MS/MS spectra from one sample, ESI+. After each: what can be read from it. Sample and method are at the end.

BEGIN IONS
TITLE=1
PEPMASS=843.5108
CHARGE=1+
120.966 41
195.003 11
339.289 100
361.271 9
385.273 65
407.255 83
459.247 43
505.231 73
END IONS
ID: Tentative composition C46H77NaO10P+. RT = 42.0 min.
Annotated peaks: 505.231 C25H39NaO7P+ | 459.247 C21H41NaO7P+ | 385.273 C25H37O3+ | 361.271 C21H38NaO3+ | 339.289 C21H39O3+ | 195.003 C3H9NaO6P+

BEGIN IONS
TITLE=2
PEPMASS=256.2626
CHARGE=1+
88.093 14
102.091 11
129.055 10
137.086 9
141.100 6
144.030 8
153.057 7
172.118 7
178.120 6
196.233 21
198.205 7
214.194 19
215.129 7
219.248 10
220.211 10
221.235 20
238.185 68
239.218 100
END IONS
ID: Tentative composition C16H34NO+. A better scan would help confirm this. Much of the strong signal is not assigned to this ion. RT = 42.2 min

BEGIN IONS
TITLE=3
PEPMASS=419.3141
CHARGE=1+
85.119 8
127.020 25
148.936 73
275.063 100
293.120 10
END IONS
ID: Ion formula C26H43O4+; adduct and structure open. A better scan would help confirm this. Much of the strong signal is not assigned to this ion. RT = 42.2 min

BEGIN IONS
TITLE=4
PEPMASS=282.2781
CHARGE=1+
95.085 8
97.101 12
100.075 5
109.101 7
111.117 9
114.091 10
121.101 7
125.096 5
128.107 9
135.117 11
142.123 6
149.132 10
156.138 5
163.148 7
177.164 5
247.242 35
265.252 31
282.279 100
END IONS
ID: A weak lead: FA 18:1 amide, C18H35NO, [M+H]+. RT = 42.2 min.
Annotated peaks: 282.279 C18H36NO+ precursor | 265.252 C18H33O+ (NH3 lost) | 247.242 C18H31+ (H2O + NH3 lost) | 156.138 C9H18NO+ | 149.132 C11H17+ | 142.123 C8H16NO+ | 135.117 C10H15+ | 128.107 C7H14NO+ | 125.096 C8H13O+ | 121.101 C9H13+ | 114.091 C6H12NO+ | 111.117 C8H15+ | 109.101 C8H13+ | 100.075 C5H10NO+ | 97.101 C7H13+ | 95.085 C7H11+

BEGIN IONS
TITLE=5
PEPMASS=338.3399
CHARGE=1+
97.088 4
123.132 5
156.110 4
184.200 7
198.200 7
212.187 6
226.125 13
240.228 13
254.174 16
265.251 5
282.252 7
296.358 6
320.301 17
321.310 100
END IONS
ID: Ion formula C22H44NO+; adduct and structure open. A better scan would help confirm this. RT = 41.9 min

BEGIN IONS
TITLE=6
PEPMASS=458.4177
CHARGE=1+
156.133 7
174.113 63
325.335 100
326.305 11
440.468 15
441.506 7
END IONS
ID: Ion formula C27H56NO4+; adduct and structure open. A better scan would help confirm this. RT = 42.0 min

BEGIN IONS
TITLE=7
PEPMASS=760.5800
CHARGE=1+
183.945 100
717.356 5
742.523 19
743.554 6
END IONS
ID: Ion formula C42H83NO8P+; adduct and structure open. A better scan would help confirm this. Much of the strong signal is not assigned to this ion. RT = 42.1 min

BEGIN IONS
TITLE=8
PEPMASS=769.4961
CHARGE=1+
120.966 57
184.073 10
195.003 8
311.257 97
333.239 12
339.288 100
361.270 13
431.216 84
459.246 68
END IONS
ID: Tentative composition C40H75NaO10P+. Class: Glycerophospholipids. RT = 42.0 min.
Annotated peaks: 459.246 C21H41NaO7P+ | 431.216 C19H37NaO7P+ | 361.270 C21H38NaO3+ | 339.288 C21H39O3+ | 333.239 C19H34NaO3+ | 311.257 C19H35O3+ | 195.003 C3H9NaO6P+

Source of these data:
Organism or sample type: Homo sapiens
MS platform: LTQ Orbitrap Velos
Study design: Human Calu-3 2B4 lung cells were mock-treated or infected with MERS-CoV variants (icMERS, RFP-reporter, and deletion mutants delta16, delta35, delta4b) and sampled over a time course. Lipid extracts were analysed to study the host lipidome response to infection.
Material: Calu-3 2B4 cells
Treatment: MERS-CoV delta35 mutant infection
Method: lipidomics, positive mode
Time: 3 hours
Data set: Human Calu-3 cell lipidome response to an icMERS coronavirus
